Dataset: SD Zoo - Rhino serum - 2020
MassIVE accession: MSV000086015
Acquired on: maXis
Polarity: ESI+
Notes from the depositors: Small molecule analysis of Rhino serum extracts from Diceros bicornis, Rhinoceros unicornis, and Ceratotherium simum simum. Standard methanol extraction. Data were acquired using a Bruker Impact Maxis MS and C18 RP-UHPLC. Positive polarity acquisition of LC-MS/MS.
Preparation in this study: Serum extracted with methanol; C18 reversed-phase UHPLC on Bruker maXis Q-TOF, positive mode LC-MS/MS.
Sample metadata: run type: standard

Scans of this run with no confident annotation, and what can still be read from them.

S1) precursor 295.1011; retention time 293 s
279.0737: 1000; 163.0321: 921 "C8H7N2S+"; 295.1007: 593 "precursor"; 133.0757: 425 "C8H9N2+"; 164.0404: 303 "C8H8N2S+•"; 264.0504: 282; 280.0769: 137; 237.1251: 113; 239.0611: 78; 165.0422: 70; 136.0203: 67; 236.1174: 66 "C15H14N3+ (loss of CHNS)"; 132.0690: 66; 259.0652: 56; 131.0610: 54 "C8H7N2+"; 210.0706: 51; 134.0792: 43; 238.1252: 41
Interpretation: Ion C16H15N4S+, likely [M+H]+ of C16H14N4S; structure open. Confidence 0.82.
Ranked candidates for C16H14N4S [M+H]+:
- Cc1ccc2nc(Sc3nc4ccc(C)cc4[nH]3)[nH]c2c1 (in silico) 9%
- 1-methyl-2-(1-methylbenzimidazol-2-yl)sulfanylbenzimidazole, Cn1c(Sc2nc3ccccc3n2C)nc2ccccc21 4%
- other 87%

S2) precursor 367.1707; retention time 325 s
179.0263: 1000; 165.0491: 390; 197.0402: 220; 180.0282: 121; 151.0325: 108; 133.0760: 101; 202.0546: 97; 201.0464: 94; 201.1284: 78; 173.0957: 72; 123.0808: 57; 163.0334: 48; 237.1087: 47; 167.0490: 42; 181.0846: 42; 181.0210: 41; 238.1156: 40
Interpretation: Fragments with one fitting formula: 173.0957 C12H13O+, 133.0760 C8H9N2+, 123.0808 C8H11O+. Formula: undetermined. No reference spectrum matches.

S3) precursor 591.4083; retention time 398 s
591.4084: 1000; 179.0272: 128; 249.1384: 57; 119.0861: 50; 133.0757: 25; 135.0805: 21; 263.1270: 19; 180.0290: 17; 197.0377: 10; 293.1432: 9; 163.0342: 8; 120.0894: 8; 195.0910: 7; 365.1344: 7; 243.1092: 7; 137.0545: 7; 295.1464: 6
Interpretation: Fragments with one fitting formula: 135.0805 C9H11O+, 133.0757 C8H9N2+, 119.0861 C9H11+. Formula: undetermined. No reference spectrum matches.

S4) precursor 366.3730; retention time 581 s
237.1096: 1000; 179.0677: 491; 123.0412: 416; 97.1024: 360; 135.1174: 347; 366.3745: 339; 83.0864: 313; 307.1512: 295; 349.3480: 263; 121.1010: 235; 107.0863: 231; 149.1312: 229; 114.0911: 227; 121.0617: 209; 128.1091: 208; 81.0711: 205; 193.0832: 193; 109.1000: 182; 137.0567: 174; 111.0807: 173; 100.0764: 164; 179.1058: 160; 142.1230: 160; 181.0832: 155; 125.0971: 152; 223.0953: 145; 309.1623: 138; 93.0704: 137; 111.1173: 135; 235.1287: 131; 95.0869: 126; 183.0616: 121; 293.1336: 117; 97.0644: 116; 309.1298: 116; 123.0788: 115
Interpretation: Losses from the precursor: NH3 to 349.3480. Fragments with one fitting formula: 142.1230 C8H16NO+, 121.1010 C9H13+, 114.0911 C6H12NO+, 111.1173 C8H15+, 111.0807 C7H11O+, 97.0644 C6H9O+, 93.0704 C7H9+. Formula: undetermined. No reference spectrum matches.

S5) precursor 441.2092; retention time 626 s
123.0419: 1000 "C5H8NaO2+"; 237.1097: 811 "C11H18NaO4+"; 181.0827: 438 "C8H14NaO3+"; 439.2318: 422; 251.1253: 385 "C12H20NaO4+"; 193.0810: 383; 295.1537: 383 "C16H23O5+"; 223.0933: 354 "C10H16NaO4+"; 137.0564: 337 "C6H10NaO2+"; 267.1187: 303; 235.1281: 289; 255.1193: 280; 209.0796: 261; 197.0776: 259 "C8H14NaO4+"; 121.0611: 248; 381.1884: 240 "C18H30NaO7+ (loss of C2H4O2)"; 311.1463: 234 "C14H24NaO6+"; 195.0986: 234 "C9H16NaO3+"; 179.0673: 228 "C8H12NaO3+"; 183.0629: 203 "C7H12NaO4+"; 307.1506: 183; 309.1289: 168; 211.0955: 166; 238.1116: 159; 325.1642: 159 "C17H25O6+"; 253.1061: 156; 269.1356: 151 "C12H22NaO5+"; 177.0876: 138; 441.2123: 138 "precursor"; 367.1692: 133; 279.1197: 132 "C13H20NaO5+"; 196.1027: 126; 165.0520: 125 "C7H10NaO3+"; 163.0742: 124; 164.0798: 119; 251.0857: 117
Interpretation: Ion C20H34NaO9+, likely [M+Na]+ of C20H34O9; structure open. This scan alone may not settle the call. Confidence 0.81.

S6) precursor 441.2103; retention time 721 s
123.0417: 1000 "C5H8NaO2+"; 237.1093: 659 "C11H18NaO4+"; 179.0675: 470 "C8H12NaO3+"; 251.1248: 448 "C12H20NaO4+"; 195.0989: 415 "C9H16NaO3+"; 197.0776: 400 "C8H14NaO4+"; 193.0839: 384 "C9H14NaO3+"; 181.0834: 360 "C8H14NaO3+"; 311.1433: 327; 439.2171: 284; 235.1311: 273 "C12H20NaO3+"; 267.1182: 272; 177.0876: 268; 209.0771: 256; 223.0949: 249 "C10H16NaO4+"; 295.1512: 227 "C14H24NaO5+"; 279.1178: 193; 309.1667: 190 "C15H26NaO5+"; 137.0588: 182 "C8H9O2+"; 179.1039: 182 "C9H16NaO2+"; 441.2072: 178 "precursor"; 211.0917: 151; 325.1576: 150; 251.0896: 149 "C11H16NaO5+"; 269.1392: 147 "C14H21O5+"; 255.1202: 144 "C11H20NaO5+"; 221.1170: 141 "C13H17O3+"; 121.0620: 128 "C6H10NaO+"; 183.0606: 128; 235.0954: 128; 313.1579: 125; 252.1288: 120; 265.1091: 113; 293.1354: 112 "C14H22NaO5+"; 195.0623: 107 "C8H12NaO4+"; 295.1161: 105 "C13H20NaO6+"
Interpretation: Ion C20H34NaO9+, likely [M+Na]+ of C20H34O9; structure open. This scan alone may not settle the call. Confidence 0.79.
